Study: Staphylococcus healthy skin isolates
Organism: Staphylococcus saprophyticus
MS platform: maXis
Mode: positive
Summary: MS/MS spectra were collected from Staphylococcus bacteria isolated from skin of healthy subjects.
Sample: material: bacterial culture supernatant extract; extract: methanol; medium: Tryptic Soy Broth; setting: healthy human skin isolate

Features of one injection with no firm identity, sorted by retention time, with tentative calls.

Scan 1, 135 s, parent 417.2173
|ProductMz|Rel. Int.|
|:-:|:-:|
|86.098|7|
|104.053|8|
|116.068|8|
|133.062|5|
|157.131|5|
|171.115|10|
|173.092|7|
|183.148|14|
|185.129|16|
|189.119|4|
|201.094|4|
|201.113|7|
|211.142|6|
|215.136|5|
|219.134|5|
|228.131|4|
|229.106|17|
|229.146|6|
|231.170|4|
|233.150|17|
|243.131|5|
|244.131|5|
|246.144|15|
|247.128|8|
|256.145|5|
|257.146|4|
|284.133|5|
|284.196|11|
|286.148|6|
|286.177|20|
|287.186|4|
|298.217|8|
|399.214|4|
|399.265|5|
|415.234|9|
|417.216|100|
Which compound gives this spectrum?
Ion C18H33N4O5S+, likely [M+H]+ of C18H32N4O5S; structure open. This scan alone may not settle the call. Estimated probability 0.89.
Peak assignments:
- 86.098 = C5H12N+
- 104.053 = C4H10NS+
- 171.115 = C13H15+
- 173.092 = C7H13N2O3+
- 183.148 = C10H19N2O+
- 185.129 = C9H17N2O2+
- 201.094 = C10H17O2S+
- 211.142 = C11H19N2O2+
- 219.134 = C9H19N2O4+
- 231.170 = C11H23N2O3+
- 233.150 = C10H21N2O4+
- 243.131 = C11H19N2O4+
- 246.144 = C10H20N3O4+
- 247.128 = C10H19N2O5+
- 257.146 = C12H21N2O4+
- 284.196 = C14H26N3O3+
- 286.148 = C14H24NO3S+
- 286.177 = C13H24N3O4+
- 298.217 = C17H32NOS+
- 417.216 = C18H33N4O5S+ (precursor)

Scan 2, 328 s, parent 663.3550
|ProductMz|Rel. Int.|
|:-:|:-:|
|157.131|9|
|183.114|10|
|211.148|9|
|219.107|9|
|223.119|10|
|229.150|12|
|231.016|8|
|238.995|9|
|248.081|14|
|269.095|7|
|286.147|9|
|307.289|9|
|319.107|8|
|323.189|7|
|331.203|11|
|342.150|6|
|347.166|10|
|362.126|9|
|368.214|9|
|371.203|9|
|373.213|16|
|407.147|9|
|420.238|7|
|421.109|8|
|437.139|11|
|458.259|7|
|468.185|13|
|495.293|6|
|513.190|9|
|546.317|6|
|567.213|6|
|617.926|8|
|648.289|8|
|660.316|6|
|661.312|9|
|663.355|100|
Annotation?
Tentative composition C30H56NaO14+. Another ion of the same compound would help confirm this. Estimated probability 0.69.
Peak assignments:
- 211.148 = C16H19+
- 223.119 = C9H19O6+
- 323.189 = C18H27O5+
- 407.147 = C15H28NaO11+
- 663.355 = C30H56NaO14+ (precursor)

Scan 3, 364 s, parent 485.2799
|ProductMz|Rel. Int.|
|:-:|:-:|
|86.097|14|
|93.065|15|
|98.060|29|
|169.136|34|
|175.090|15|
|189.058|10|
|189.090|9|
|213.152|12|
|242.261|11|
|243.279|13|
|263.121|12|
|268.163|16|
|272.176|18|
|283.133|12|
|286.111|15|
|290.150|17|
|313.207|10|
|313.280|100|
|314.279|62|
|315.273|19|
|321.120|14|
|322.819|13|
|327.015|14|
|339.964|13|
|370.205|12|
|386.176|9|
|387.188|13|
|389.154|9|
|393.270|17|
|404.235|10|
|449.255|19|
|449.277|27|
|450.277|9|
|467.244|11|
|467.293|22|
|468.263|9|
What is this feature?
Neutral losses: 2 H2O to 449.255. Small ions: 86.097 C5H12N+.
